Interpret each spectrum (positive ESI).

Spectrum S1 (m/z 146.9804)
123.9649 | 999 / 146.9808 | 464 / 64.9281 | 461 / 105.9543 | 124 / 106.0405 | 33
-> Reads as magnesium adduct ion (MgC2H4N2O2Cl+). Eluted at 308 s.

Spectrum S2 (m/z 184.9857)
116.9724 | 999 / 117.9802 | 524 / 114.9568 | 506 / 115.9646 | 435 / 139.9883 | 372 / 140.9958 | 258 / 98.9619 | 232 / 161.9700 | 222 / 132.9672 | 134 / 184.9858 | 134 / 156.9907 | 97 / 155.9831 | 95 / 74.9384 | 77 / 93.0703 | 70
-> Reads as inorganic or metal-containing ion. Eluted at 313 s.

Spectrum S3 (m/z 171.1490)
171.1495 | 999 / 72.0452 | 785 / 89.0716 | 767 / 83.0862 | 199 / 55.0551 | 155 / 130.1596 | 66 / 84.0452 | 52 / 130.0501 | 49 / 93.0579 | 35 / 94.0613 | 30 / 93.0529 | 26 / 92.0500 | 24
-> Likely formula C9H18N2O ([M+H]+, ion C9H19N2O+). Eluted at 320 s.
Ranked candidates for C9H18N2O [M+H]+: 3-Cyclohexyl-1,1-dimethylurea, CN(C)C(=O)NC1CCCCC1 0.28 | something else 0.72
Annotated peaks: m/z 171.1495 C9H19N2O+ precursor | m/z 89.0716 C3H9N2O+ | m/z 84.0452 C4H6NO+ | m/z 83.0862 C6H11+ | m/z 72.0452 C3H6NO+ | m/z 55.0551 C4H7+

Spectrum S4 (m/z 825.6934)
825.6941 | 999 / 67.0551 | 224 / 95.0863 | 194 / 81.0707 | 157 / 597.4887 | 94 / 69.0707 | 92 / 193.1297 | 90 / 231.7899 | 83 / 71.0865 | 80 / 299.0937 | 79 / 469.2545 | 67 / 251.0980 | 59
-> Tentative composition C51H94NaO6+. Eluted at 320 s.
Annotated peaks: m/z 825.6941 C51H94NaO6+ precursor | m/z 597.4887 C37H66NaO4+ | m/z 95.0863 C7H11+ | m/z 81.0707 C6H9+ | m/z 71.0865 C5H11+ | m/z 69.0707 C5H9+ | m/z 67.0551 C5H7+

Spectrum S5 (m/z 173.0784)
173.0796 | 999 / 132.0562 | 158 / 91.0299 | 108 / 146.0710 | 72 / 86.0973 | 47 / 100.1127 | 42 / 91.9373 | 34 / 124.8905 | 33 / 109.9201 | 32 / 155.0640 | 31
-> No confident match or formula. Eluted at 311 s.

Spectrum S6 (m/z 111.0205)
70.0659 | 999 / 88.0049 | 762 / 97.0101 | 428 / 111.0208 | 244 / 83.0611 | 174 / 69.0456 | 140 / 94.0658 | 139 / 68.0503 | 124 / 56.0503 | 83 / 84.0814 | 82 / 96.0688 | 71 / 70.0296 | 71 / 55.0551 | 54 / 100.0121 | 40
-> Unassigned. Eluted at 307 s.

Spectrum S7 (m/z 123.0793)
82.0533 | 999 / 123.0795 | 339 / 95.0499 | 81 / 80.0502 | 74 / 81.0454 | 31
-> Fragments with one fitting formula: 95.0499 C6H7O+, 80.0502 C5H6N+. Eluted at 307 s.

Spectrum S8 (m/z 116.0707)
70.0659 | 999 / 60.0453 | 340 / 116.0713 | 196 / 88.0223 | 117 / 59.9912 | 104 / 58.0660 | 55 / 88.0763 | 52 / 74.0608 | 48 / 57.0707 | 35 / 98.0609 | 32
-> [M+H]+ of C5H9NO2, probably Proline, O=C(O)C1CCCN1. Eluted at 314 s.
Ranked candidates for C5H9NO2 [M+H]+: Proline, O=C(O)C1CCCN1 0.85 | something else 0.15
Annotated peaks: m/z 116.0713 C5H10NO2+ precursor | m/z 88.0763 C4H10NO+ | m/z 74.0608 C3H8NO+ | m/z 70.0659 C4H8N+ pyrrolinium (proline/pyrrolidine immonium) | m/z 60.0453 C2H6NO+ | m/z 58.0660 C3H8N+

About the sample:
Acquired on: Q Exactive Plus
Method: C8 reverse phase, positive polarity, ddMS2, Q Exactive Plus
Run type: blank
Project: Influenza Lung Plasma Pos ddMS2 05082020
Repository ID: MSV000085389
